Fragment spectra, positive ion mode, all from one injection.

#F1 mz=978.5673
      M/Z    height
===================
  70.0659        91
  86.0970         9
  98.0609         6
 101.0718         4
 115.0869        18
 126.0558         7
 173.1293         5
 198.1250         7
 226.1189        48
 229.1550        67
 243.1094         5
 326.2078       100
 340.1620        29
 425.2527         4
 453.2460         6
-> Best ion formula, uncertain: C45H76N11O13+. It comes off at 5.6 min.
Peaks:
70.0659 C4H8N+
86.0970 C5H12N+
98.0609 C5H8NO+
101.0718 C4H9N2O+
115.0869 C5H11N2O+
126.0558 C6H8NO2+
173.1293 C8H17N2O2+
198.1250 C9H16N3O2+
226.1189 C10H16N3O3+
229.1550 C11H21N2O3+
243.1094 C9H15N4O4+
326.2078 C16H28N3O4+

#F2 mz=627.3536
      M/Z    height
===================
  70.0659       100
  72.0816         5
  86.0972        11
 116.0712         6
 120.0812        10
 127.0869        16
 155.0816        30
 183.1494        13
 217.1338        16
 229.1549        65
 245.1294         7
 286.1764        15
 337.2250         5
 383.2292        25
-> [M+H]+ of C32H46N6O7; probably Isoleucine, L-prolyl-phenylalanyl-prolylglycyl-prolyl-, CCC(C)C(NC(=O)C1CCCN1C(=O)CNC(=O)C1CCCN1C(=O)C(Cc1ccccc1)NC(=O)C1CCCN1)C(=O)O or a near isomer. It comes off at 5.6 min.
Ranked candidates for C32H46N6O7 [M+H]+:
74% Isoleucine, L-prolyl-phenylalanyl-prolylglycyl-prolyl-, CCC(C)C(NC(=O)C1CCCN1C(=O)CNC(=O)C1CCCN1C(=O)C(Cc1ccccc1)NC(=O)C1CCCN1)C(=O)O
26% something else
Peaks:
70.0659 C4H8N+
72.0816 C4H10N+
86.0972 C5H12N+
116.0712 C5H10NO2+
120.0812 C8H10N+
127.0869 C6H11N2O+
155.0816 C7H11N2O2+
183.1494 C10H19N2O+
217.1338 C13H17N2O+
229.1549 C11H21N2O3+
245.1294 C14H17N2O2+
286.1764 C13H24N3O4+
337.2250 C17H29N4O3+
383.2292 C18H31N4O5+

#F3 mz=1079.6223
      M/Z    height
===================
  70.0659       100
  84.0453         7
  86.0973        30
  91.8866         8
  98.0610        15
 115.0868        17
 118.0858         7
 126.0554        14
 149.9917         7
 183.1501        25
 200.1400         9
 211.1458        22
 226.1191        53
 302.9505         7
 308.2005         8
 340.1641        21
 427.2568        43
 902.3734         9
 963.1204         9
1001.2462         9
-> Small ions: 126.0554 C6H8NO2+, 115.0868 C5H11N2O+. Formula: undetermined. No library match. It comes off at 5.6 min.

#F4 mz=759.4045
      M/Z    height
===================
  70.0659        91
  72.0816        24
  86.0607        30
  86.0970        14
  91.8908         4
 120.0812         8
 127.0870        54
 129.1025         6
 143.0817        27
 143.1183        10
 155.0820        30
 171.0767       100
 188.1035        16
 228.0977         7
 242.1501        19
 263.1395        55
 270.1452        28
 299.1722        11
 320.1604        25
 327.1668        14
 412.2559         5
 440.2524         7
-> Small ions: 171.0767 C7H11N2O3+, 155.0820 C7H11N2O2+, 143.1183 C7H15N2O+, 143.0817 C6H11N2O2+, 129.1025 C6H13N2O+, 127.0870 C6H11N2O+, 120.0812 C8H10N+, 86.0970 C5H12N+, 86.0607 C4H8NO+. Formula: undetermined. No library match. It comes off at 5.6 min.

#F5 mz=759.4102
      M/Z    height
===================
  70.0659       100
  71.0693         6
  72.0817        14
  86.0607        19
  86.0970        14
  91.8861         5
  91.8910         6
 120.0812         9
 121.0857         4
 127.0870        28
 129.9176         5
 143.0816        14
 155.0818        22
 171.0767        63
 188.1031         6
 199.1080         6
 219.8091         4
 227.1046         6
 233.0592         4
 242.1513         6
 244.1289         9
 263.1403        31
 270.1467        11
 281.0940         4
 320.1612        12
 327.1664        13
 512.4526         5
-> Small ions: 171.0767 C7H11N2O3+, 155.0818 C7H11N2O2+, 143.0816 C6H11N2O2+, 127.0870 C6H11N2O+, 120.0812 C8H10N+, 86.0970 C5H12N+, 86.0607 C4H8NO+. Formula: undetermined. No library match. It comes off at 5.6 min.

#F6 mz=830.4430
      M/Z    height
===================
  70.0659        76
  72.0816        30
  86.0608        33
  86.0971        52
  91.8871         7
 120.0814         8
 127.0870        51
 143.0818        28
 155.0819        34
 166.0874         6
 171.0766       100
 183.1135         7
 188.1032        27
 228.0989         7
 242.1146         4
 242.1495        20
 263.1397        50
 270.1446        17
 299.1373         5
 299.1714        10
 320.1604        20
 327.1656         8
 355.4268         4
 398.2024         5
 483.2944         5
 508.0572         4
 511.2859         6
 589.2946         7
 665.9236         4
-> C39H60N9O11+; most likely C39H59N9O11 as [M+H]+. No structure assigned. It comes off at 5.7 min.
Peaks:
70.0659 C4H8N+
72.0816 C4H10N+
86.0608 C4H8NO+
86.0971 C5H12N+
120.0814 C8H10N+
127.0870 C6H11N2O+
143.0818 C6H11N2O2+
155.0819 C7H11N2O2+
166.0874 C9H12NO2+
171.0766 C7H11N2O3+
183.1135 C9H15N2O2+
188.1032 C7H14N3O3+
242.1495 C11H20N3O3+
263.1397 C14H19N2O3+
270.1446 C12H20N3O4+
299.1373 C13H15N8O+
320.1604 C16H22N3O4+
327.1656 C13H27O9+
398.2024 C16H32NO10+
483.2944 C22H39N6O6+
589.2946 C23H41N8O10+

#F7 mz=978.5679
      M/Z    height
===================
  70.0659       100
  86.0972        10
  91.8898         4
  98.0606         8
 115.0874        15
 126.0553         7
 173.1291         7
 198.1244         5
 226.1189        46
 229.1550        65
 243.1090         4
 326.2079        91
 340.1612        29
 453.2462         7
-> Best ion formula, uncertain: C45H76N11O13+. It comes off at 5.7 min.
Peaks:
70.0659 C4H8N+
86.0972 C5H12N+
98.0606 C5H8NO+
115.0874 C5H11N2O+
126.0553 C6H8NO2+
173.1291 C8H17N2O2+
198.1244 C9H16N3O2+
226.1189 C10H16N3O3+
229.1550 C11H21N2O3+
243.1090 C9H15N4O4+
326.2079 C16H28N3O4+

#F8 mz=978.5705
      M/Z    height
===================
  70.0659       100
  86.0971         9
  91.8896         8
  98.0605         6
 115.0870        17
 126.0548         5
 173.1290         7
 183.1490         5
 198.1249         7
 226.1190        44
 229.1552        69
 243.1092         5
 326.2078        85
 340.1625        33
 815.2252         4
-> Small ions: 173.1290 C8H17N2O2+, 115.0870 C5H11N2O+, 98.0605 C5H8NO+, 86.0971 C5H12N+. Formula: undetermined. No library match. It comes off at 5.7 min.

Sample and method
Organism or sample type: Bacteroides vulgatus
MS platform: Q Exactive
Method: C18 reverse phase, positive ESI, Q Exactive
Extract: methanol-water 4:1
Time: 24 h
Treatment: chemical mixture added
Strain: ATCC 8482
Title: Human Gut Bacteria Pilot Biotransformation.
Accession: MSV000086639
